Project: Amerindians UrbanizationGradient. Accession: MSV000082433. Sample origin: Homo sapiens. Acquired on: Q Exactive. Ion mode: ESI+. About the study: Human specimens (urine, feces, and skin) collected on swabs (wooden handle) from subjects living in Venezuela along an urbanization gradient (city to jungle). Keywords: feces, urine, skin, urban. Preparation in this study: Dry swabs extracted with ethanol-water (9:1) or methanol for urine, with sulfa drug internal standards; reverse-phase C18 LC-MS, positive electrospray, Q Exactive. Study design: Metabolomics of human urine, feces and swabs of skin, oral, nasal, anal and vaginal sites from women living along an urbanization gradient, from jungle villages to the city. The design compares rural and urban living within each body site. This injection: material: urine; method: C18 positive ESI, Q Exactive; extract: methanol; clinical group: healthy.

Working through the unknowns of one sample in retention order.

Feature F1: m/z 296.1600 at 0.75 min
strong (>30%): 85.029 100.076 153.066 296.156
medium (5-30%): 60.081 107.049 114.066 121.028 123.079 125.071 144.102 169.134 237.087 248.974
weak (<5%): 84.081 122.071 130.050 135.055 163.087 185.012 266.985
Losses from the precursor: C3H9N to 237.087. Candidate ion formulas, none certain: C14H22N3O4+, score 0.53. The first would be C14H21N3O4 as [M+H]+. Under C14H22N3O4+: main product ions: 100.076 C5H10NO+, 85.029 C4H5O2+. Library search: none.

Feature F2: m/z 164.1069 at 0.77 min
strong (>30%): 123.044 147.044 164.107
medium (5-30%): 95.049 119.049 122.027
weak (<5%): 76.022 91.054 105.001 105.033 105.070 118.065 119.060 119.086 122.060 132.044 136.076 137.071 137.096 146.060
Losses from the precursor: C2H7N to 119.049. Tentative composition C10H14NO+. May be an in-source fragment.

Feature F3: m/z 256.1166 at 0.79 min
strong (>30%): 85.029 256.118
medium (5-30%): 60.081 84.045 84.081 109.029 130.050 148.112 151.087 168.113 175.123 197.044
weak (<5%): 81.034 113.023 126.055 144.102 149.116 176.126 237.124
Losses from the precursor: C3H9N to 197.044. [M+H]+ of C12H17NO5; best candidate, uncertain: 2-furoylcarnitine, C[N+](C)(C)CC(CC(=O)[O-])OC(=O)c1ccco1.
Chance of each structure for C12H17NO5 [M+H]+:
- 60% 2-furoylcarnitine, C[N+](C)(C)CC(CC(=O)[O-])OC(=O)c1ccco1
- 40% none of these

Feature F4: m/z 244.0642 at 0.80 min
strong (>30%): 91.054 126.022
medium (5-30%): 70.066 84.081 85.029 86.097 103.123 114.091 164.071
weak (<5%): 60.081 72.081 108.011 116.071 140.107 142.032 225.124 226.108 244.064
Fragment formulas: 126.022 C2H8NO3S+, 91.054 C7H7+, 85.029 C4H5O2+. [M+H]+ of C10H13NO4S; best candidate, uncertain: phenylacetyltaurine, O=C(Cc1ccccc1)NCCS(=O)(=O)O.
Chance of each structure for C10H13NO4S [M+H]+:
- 53% phenylacetyltaurine, O=C(Cc1ccccc1)NCCS(=O)(=O)O
- 47% none of these

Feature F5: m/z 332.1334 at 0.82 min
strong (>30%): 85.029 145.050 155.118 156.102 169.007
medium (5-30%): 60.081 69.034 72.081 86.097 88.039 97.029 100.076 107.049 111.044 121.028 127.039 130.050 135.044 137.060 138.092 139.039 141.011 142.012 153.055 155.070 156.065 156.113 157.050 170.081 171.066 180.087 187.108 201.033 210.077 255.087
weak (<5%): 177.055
Losses from the precursor: C6H8O6 to 156.102. Main product ions: 156.102 C8H14NO2+, 145.050 C6H9O4+, 139.039 C7H7O3+, 85.029 C4H5O2+. Tentative composition C14H22NO8+.

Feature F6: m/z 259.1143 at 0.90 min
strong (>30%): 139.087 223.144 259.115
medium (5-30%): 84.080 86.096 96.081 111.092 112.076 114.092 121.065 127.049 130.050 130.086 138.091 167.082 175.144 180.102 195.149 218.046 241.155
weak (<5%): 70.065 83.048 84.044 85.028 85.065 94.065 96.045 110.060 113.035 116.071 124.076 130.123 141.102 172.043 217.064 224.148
Low-mass fragments fit 121.065 C8H9O+, 84.080 C5H10N+. Formula: undetermined. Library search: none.

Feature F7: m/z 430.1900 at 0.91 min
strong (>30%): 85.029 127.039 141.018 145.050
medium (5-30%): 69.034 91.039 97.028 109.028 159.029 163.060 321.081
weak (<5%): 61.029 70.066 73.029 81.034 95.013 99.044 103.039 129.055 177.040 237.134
Low-mass fragments fit 127.039 C6H7O3+, 109.028 C6H5O2+, 97.028 C5H5O2+, 91.039 C3H7O3+, 85.029 C4H5O2+, 69.034 C4H5O+. Candidate ion formulas, none certain: C20H32NO7S+, score 0.09. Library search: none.

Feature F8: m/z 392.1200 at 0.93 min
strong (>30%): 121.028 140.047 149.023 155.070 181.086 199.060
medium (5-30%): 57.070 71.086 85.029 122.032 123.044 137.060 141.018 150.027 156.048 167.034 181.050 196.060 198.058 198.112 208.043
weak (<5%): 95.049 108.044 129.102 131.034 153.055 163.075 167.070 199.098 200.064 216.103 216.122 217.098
Low-mass fragments fit 155.070 C8H11O3+, 123.044 C7H7O2+, 85.029 C4H5O2+, 71.086 C5H11+, 57.070 C4H9+. Formula: undetermined. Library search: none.

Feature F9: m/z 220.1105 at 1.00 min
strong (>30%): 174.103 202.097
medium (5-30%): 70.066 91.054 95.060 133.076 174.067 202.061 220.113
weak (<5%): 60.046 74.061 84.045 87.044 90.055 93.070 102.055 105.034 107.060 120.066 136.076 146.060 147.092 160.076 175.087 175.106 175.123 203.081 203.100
Low-mass fragments fit 91.054 C7H7+. Formula: undetermined. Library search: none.

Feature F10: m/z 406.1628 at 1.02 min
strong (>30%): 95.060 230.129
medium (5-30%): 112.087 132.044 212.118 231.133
Low-mass fragments fit 112.087 C5H10N3+, 95.060 C5H7N2+. Formula: undetermined. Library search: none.

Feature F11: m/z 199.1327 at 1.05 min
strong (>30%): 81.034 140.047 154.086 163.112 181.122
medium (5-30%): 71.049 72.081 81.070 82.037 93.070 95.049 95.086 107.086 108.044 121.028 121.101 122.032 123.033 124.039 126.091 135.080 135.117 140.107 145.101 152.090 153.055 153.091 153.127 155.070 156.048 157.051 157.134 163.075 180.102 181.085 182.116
Losses from the precursor: H2O to 181.122, 2 H2O to 163.112, CH2O2 to 153.127, 3 H2O to 145.101. Composition C11H19O3+; not identified further.

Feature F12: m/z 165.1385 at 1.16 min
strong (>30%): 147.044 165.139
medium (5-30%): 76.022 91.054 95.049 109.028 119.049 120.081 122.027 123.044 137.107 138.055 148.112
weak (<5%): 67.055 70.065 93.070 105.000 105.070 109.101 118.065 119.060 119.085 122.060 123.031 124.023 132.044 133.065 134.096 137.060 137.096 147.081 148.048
Losses from the precursor: NH3 to 148.112, C2H4 to 137.107, C2H7N to 120.081. Tentative composition C10H17N2+.

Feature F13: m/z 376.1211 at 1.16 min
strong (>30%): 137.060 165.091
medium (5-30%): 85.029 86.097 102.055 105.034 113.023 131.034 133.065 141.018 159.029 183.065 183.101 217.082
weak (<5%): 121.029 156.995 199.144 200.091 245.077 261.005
Low-mass fragments fit 113.023 C5H5O3+, 102.055 C4H8NO2+, 86.097 C5H12N+, 85.029 C4H5O2+. Candidate ion formulas, none certain: C19H22NO5S+, score 0.49. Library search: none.

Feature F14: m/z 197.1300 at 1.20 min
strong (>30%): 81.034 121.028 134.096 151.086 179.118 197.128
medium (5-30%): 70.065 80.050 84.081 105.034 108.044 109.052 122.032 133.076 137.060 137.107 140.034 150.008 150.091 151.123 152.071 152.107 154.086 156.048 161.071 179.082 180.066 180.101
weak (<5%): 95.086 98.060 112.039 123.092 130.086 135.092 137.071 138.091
Low-mass fragments fit 154.086 C8H12NO2+, 151.123 C9H15N2+, 150.091 C9H12NO+, 137.107 C8H13N2+, 134.096 C9H12N+, 108.044 C6H6NO+, 84.081 C5H10N+, 81.034 C5H5O+. Formula: undetermined. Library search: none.

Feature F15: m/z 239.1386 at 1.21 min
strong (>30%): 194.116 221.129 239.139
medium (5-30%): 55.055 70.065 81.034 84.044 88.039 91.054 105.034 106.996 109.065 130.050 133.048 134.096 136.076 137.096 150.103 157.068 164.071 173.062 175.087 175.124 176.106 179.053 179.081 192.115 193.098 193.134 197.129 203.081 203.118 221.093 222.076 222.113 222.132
Losses from the precursor: H2O to 221.129, CH3NO to 194.116, CH2O2 to 193.134, C2H6O to 193.098. Main product ions: 221.129 C12H17N2O2+, 130.050 C5H8NO3+. Tentative composition C12H19N2O3+.

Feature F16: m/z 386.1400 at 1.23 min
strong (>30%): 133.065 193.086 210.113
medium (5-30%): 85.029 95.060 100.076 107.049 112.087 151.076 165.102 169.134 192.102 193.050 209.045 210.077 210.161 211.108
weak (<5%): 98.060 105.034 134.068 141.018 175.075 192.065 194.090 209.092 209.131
Low-mass fragments fit 169.134 C9H17N2O+, 165.102 C9H13N2O+, 112.087 C5H10N3+, 107.049 C7H7O+, 100.076 C5H10NO+, 95.060 C5H7N2+, 85.029 C4H5O2+. Candidate ion formulas, none certain: C12H24N3O11+, score 0.14. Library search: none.
